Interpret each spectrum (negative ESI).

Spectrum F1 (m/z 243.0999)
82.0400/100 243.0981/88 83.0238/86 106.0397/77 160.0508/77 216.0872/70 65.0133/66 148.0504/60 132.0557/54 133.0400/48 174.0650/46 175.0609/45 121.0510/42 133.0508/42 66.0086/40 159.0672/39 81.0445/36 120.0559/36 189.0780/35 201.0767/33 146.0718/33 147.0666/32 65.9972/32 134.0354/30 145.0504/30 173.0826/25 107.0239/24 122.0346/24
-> Tentative composition C11H11N6O-. Estimated probability 0.62. Elutes at 10.8 min.

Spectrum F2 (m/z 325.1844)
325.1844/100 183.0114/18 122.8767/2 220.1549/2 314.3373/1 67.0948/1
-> C18H29O3S-; most likely C18H30O3S as [M-H]-. No structure assigned. Likely class: Benzene and substituted derivatives. This scan alone may not settle the call. Estimated probability 0.91. Elutes at 10.5 min.
Candidates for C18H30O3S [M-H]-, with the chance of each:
- Dodecylbenzenesulfonic acid, CCCCCCCCCCCCc1ccc(S(=O)(=O)O)cc1 0.30
- 4-dodecan-3-ylbenzenesulfonic acid, CCCCCCCCCC(CC)c1ccc(S(=O)(=O)O)cc1 0.14
- 2-dodecylbenzenesulfonic acid, CCCCCCCCCCCCc1ccccc1S(=O)(=O)O 0.03
- other 0.53

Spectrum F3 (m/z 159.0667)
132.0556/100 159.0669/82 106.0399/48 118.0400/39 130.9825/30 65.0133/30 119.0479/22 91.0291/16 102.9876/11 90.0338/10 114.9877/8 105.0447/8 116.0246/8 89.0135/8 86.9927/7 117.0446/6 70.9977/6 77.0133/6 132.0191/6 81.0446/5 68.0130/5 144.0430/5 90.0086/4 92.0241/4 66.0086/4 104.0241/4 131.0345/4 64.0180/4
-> Neutral losses: HCN to 132.0556. Fragment formulas: 132.0556 C7H6N3-, 118.0400 C6H4N3-, 106.0399 C5H4N3-, 65.0133 C3HN2-. C8H7N4-; most likely C8H8N4 as [M-H]-. No structure assigned. Estimated probability 0.85. Elutes at 10.6 min.

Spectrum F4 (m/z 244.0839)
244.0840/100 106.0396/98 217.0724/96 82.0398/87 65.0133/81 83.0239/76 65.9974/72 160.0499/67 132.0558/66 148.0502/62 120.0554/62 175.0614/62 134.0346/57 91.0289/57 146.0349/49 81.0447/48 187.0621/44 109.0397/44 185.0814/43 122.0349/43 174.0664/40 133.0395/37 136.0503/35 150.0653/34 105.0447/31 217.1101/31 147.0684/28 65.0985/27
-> Neutral losses: HCN to 217.0724. Tentative composition C11H10N5O2-. This scan alone may not settle the call. Estimated probability 0.78. Elutes at 10.2 min.

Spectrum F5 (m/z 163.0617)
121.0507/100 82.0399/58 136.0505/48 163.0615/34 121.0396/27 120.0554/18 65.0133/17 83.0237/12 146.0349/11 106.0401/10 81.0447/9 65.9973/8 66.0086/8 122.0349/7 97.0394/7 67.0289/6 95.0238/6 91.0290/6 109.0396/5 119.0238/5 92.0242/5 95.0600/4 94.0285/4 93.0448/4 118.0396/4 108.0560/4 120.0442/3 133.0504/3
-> Neutral losses: NH3 to 146.0349, HCN to 136.0505, C2H2O to 121.0507, HNCO to 120.0554. Tentative composition C7H7N4O-. The call may need more than this one scan. Estimated probability 0.69. Elutes at 10.1 min.

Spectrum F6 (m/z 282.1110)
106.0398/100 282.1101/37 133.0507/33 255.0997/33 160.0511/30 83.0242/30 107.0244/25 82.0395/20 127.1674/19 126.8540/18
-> Neutral losses: HCN to 255.0997. By mass alone: 107.0244 C5H3N2O-. Elutes at 10.8 min.

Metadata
Organism or sample type: Homo sapiens
MS platform: Thermo Q Exactive HF hybrid Orbitrap
Preparation in this study: Stool homogenized in methanol with deuterated SCFA internal standards, derivatized, reversed-phase C18 (BEH, 1.7 um) LC, Q Exactive HF negative mode targeted PRM, quantified against a null-matrix standard curve.
Sample metadata: time: mid-childhood; material: stool; method: reversed phase C18, negative mode, targeted PRM, derivatized SCFA; clinical group: no peanut allergy; treatment: control_mid-childhood
Project: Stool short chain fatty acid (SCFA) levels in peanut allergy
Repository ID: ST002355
